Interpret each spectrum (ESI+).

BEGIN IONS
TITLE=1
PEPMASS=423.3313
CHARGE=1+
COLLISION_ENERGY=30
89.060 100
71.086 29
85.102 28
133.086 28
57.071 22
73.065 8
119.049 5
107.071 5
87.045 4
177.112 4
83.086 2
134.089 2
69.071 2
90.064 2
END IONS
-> [M+H]+ of C22H46O7; a weak lead is CCCCCCCCCCOCCOCCOCCOCCOCCOCCO or something close to it. Estimated probability 0.60. Observed at 388 s.
Chance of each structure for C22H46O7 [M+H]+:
CCCCCCCCCCOCCOCCOCCOCCOCCOCCO, p=0.60
not listed, p=0.40
Assigned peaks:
57.071 = C4H9+
71.086 = C5H11+
73.065 = C4H9O+
85.102 = C6H13+
87.045 = C4H7O2+
89.060 = C4H9O2+
107.071 = C4H11O3+
119.049 = C8H7O+
133.086 = C6H13O3+
177.112 = C8H17O4+

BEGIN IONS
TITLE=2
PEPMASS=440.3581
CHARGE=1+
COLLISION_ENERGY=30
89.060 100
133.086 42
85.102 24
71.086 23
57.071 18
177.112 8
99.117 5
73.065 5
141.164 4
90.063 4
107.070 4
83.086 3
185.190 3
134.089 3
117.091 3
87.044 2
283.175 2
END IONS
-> [M+NH4]+ of C22H46O7; a weak lead is CCCCCCCCCCOCCOCCOCCOCCOCCOCCO or something close to it. Estimated probability 0.64. Observed at 389 s.
Chance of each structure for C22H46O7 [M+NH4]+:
CCCCCCCCCCOCCOCCOCCOCCOCCOCCO, p=0.64
CC(C)CCCCCCCOCCOCCOCCOCCOCCOCCO, p=0.06
not listed, p=0.30
Assigned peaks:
57.071 = C4H9+
71.086 = C5H11+
73.065 = C4H9O+
85.102 = C6H13+
89.060 = C4H9O2+
99.117 = C7H15+
133.086 = C6H13O3+
141.164 = C10H21+
177.112 = C8H17O4+

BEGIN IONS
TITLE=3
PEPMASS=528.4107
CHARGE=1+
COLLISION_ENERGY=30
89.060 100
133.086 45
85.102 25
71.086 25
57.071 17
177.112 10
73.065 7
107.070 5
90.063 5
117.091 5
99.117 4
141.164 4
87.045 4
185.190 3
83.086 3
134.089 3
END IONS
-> [M+NH4]+ of C26H54O9; probably CCCCCCCCCCOCCOCCOCCOCCOCCOCCOCCOCCO or a near isomer. Estimated probability 0.71. Observed at 389 s.
Chance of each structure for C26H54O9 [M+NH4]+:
CCCCCCCCCCOCCOCCOCCOCCOCCOCCOCCOCCO, p=0.71
not listed, p=0.29
Assigned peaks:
57.071 = C4H9+
71.086 = C5H11+
73.065 = C4H9O+
85.102 = C6H13+
89.060 = C4H9O2+
99.117 = C7H15+
107.070 = C4H11O3+
117.091 = C6H13O2+
133.086 = C6H13O3+
177.112 = C8H17O4+

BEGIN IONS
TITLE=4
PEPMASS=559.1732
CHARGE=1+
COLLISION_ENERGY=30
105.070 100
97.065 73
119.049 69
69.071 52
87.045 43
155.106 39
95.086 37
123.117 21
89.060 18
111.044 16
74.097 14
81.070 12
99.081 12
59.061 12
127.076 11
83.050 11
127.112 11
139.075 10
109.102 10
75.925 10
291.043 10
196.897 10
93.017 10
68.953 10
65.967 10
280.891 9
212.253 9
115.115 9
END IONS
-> Fragments with one fitting formula: 127.112 C8H15O+, 127.076 C7H11O2+, 111.044 C6H7O2+, 109.102 C8H13+, 105.070 C8H9+, 99.081 C6H11O+, 97.065 C6H9O+, 95.086 C7H11+, 89.060 C4H9O2+, 87.045 C4H7O2+, 83.050 C5H7O+, 81.070 C6H9+, 74.097 C4H12N+, 69.071 C5H9+. Possible markers: 89.060 (polyethylene glycol unit). Formula candidates: C18H31N4O16+ (93% of fragment height). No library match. Observed at 389 s.

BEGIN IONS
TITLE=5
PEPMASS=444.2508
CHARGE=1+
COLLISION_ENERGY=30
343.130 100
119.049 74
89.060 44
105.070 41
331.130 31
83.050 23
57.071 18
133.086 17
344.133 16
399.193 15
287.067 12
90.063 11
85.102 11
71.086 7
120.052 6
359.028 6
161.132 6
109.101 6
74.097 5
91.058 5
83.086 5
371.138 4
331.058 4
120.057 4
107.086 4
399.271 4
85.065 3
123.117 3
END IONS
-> Fragments with one fitting formula: 161.132 C12H17+, 109.101 C8H13+, 105.070 C8H9+, 89.060 C4H9O2+, 85.102 C6H13+, 83.050 C5H7O+, 74.097 C4H12N+, 71.086 C5H11+. Possible markers: 89.060 (polyethylene glycol unit). Formula: undetermined. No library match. Observed at 389 s.

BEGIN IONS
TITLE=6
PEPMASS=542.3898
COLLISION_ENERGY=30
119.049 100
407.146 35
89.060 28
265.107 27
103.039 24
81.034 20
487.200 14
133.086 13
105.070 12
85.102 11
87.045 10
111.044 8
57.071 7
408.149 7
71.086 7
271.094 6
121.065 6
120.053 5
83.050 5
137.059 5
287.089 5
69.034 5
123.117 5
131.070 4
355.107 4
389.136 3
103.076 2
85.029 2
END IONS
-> Tentative composition C26H56NO10+. This spectrum alone may not be enough to confirm it. Estimated probability 0.74. Observed at 390 s.
Assigned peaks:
57.071 = C4H9+
69.034 = C4H5O+
71.086 = C5H11+
81.034 = C5H5O+
83.050 = C5H7O+
85.102 = C6H13+
87.045 = C4H7O2+
89.060 = C4H9O2+
103.039 = C4H7O3+
105.070 = C8H9+
111.044 = C6H7O2+
119.049 = C8H7O+
121.065 = C8H9O+
131.070 = C6H11O3+
133.086 = C6H13O3+
137.059 = C8H9O2+

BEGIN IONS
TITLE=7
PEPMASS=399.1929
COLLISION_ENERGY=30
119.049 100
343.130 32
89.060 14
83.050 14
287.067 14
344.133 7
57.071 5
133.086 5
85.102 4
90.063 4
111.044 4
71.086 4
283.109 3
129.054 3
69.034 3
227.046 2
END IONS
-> Fragments with one fitting formula: 133.086 C6H13O3+, 89.060 C4H9O2+, 83.050 C5H7O+. Formula: undetermined. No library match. Observed at 391 s.

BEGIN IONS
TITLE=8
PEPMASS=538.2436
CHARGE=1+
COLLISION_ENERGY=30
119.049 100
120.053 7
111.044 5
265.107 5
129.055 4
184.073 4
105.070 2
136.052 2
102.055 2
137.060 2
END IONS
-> Formula candidates: C30H36NO8+ (92% of fragment height). Under C30H36NO8+: fragments: 265.107 C14H17O5+, 119.049 C8H7O+, 111.044 C6H7O2+. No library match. Observed at 391 s.

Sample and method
Organism or sample type: Cricetulus griseus
Mass spectrometer: Thermo Q Exactive Orbitrap
Study design: Lipidomics of Golgi membrane from Chinese hamster ovary cells to detect short acyl chain phosphatidylcholines. The finding suggests how short phosphatidic acid and diacylglycerol could be generated for COPI vesicle fission. Only one run is present, so there is no comparison.
Sample: material: Golgi membrane from CHO cells; extract: acidified chloroform/methanol (1:2); Golgi membrane sample; chromatography: Reversed phase; ACQUITY BEH C8 column (2.1 × 100 mm, 1.7 µm)
Data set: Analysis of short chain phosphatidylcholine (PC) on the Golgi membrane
